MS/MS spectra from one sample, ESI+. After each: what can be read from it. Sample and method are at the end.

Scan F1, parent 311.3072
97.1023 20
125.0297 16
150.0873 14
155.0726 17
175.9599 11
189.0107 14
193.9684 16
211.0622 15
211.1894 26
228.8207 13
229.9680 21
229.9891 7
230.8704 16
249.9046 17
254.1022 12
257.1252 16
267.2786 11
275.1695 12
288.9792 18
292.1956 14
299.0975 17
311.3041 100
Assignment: Tentative composition C19H39N2O+. This scan alone may not settle the call. Some main peaks are unassigned, so the spectrum may be mixed. Observed at 5.9 min.

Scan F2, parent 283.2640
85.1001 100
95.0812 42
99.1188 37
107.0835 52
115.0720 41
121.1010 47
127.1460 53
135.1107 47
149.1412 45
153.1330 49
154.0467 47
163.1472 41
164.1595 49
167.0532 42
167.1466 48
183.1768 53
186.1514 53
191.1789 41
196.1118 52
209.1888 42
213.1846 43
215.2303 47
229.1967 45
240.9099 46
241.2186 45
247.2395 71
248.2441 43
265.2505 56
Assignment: Composition C18H35O2+; not identified further. Some main peaks are unassigned, so the spectrum may be mixed. Observed at 6.7 min.

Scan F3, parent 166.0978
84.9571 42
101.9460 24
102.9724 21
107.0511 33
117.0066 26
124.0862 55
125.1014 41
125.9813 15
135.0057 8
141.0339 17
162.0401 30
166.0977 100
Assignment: Tentative composition C8H12N3O+. This scan alone may not settle the call. Some main peaks are unassigned, so the spectrum may be mixed. Observed at 5.7 min.

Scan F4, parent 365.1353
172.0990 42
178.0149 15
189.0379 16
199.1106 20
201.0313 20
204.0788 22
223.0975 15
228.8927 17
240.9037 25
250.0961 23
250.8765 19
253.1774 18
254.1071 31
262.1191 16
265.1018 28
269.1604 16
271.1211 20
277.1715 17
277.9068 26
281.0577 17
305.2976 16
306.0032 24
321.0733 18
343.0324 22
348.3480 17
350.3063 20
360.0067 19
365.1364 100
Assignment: Formula candidates: C17H21N2O7+, score 0.18. Observed at 5.5 min.

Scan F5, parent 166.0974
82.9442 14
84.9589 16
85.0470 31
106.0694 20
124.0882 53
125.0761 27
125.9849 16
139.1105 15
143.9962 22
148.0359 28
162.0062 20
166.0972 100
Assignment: Tentative composition C8H12N3O+. This scan alone may not settle the call. Observed at 6.8 min.

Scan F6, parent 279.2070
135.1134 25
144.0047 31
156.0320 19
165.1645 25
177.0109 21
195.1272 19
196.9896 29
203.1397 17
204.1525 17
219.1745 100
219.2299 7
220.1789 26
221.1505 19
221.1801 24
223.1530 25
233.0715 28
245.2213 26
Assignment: Tentative composition C16H27N2O2+. This scan alone may not settle the call. Some main peaks are unassigned, so the spectrum may be mixed. Observed at 5.8 min.

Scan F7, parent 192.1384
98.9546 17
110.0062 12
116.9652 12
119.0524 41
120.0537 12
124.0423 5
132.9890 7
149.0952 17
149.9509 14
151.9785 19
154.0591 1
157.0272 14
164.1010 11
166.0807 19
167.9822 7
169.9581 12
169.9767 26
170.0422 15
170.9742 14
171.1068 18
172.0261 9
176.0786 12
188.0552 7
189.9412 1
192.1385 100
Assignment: Composition C12H18NO+; not identified further. This scan alone may not settle the call. Some main peaks are unassigned, so the spectrum may be mixed. Observed at 5.5 min.

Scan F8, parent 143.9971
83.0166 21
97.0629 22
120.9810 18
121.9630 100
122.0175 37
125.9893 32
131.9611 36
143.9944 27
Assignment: Reads as inorganic or metal-containing ion. This scan alone may not settle the call. Observed at 6.5 min.

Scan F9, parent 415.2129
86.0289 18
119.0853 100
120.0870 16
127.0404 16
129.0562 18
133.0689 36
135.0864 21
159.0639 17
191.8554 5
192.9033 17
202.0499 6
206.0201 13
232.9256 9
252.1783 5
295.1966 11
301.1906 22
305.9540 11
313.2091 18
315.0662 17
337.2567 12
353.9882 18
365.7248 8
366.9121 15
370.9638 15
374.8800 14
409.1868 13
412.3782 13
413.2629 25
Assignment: Composition C22H32NaO6+; not identified further. This scan alone may not settle the call. Some main peaks are unassigned, so the spectrum may be mixed. Observed at 5.4 min.

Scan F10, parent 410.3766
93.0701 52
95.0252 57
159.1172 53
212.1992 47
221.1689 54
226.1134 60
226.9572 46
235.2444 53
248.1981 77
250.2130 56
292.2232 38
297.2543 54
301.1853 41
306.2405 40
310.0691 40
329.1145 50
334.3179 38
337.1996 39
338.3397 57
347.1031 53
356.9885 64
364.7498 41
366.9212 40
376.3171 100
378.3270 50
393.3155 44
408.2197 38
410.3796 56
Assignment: Small ions: 159.1172 C12H15+, 93.0701 C7H9+. Observed at 6.8 min.

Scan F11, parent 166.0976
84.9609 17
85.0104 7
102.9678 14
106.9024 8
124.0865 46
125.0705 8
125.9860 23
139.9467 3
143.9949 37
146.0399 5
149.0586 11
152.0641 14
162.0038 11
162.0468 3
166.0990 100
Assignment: Tentative composition C8H12N3O+. This scan alone may not settle the call. Observed at 5.2 min.

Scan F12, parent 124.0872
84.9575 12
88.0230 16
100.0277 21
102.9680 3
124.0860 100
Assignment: Tentative composition C6H10N3+. This scan alone may not settle the call. Observed at 4.5 min.

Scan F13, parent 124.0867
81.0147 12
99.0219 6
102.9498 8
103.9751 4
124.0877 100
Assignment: Tentative composition C6H10N3+. This scan alone may not settle the call. Observed at 5.9 min.

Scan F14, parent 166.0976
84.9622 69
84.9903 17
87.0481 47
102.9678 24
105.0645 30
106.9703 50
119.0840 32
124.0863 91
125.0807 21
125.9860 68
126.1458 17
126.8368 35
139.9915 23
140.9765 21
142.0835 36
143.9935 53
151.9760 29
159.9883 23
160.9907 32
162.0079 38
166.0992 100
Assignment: Tentative composition C8H12N3O+. This scan alone may not settle the call. Some main peaks are unassigned, so the spectrum may be mixed. Observed at 5.0 min.

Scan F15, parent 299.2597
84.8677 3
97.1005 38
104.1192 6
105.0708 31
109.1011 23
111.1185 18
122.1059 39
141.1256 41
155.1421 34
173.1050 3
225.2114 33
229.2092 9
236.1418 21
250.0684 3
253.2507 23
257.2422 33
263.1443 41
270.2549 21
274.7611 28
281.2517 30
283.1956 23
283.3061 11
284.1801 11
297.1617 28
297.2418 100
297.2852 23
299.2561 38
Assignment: Likely formula C18H34O3 ([M+H]+, ion C18H35O3+). Observed at 6.9 min.

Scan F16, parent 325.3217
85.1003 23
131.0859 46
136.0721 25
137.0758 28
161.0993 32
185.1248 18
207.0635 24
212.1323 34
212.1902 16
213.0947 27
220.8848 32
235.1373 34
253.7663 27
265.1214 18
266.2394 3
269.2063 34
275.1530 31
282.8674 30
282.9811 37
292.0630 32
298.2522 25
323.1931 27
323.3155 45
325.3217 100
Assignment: Small ions: 85.1003 C6H13+. Observed at 6.5 min.

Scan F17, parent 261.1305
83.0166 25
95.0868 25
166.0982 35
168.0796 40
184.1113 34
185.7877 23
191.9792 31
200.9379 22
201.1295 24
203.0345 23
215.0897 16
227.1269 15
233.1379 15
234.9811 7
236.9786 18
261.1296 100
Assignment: Mass differences fit C2H6O to 215.0897. Small ions: 95.0868 C7H11+. Observed at 6.4 min.

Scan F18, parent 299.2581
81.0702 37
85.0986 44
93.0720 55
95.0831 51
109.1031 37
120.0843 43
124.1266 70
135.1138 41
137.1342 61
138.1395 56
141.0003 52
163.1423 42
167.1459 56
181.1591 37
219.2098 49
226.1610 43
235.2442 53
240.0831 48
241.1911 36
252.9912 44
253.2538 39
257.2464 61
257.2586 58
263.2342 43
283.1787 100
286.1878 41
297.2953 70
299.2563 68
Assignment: Tentative composition C18H35O3+. Some main peaks are unassigned, so the spectrum may be mixed. Observed at 6.7 min.

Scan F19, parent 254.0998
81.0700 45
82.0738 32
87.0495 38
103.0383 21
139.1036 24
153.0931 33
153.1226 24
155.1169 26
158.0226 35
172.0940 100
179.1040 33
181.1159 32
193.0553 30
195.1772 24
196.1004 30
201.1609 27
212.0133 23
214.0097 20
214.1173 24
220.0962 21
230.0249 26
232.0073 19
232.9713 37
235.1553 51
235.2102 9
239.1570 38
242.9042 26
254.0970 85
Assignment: Small ions: 103.0383 C4H7O3+, 81.0700 C6H9+. Observed at 6.0 min.

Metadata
Organism: Pan troglodytes
MS platform: maXis
Preparation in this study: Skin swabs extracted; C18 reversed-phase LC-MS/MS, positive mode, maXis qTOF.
Sample metadata: material: skin swab; method: C18 reversed-phase, positive mode, maXis
Title: Skin of the Hadza - C18-LC-MS/MS Positive Polarity
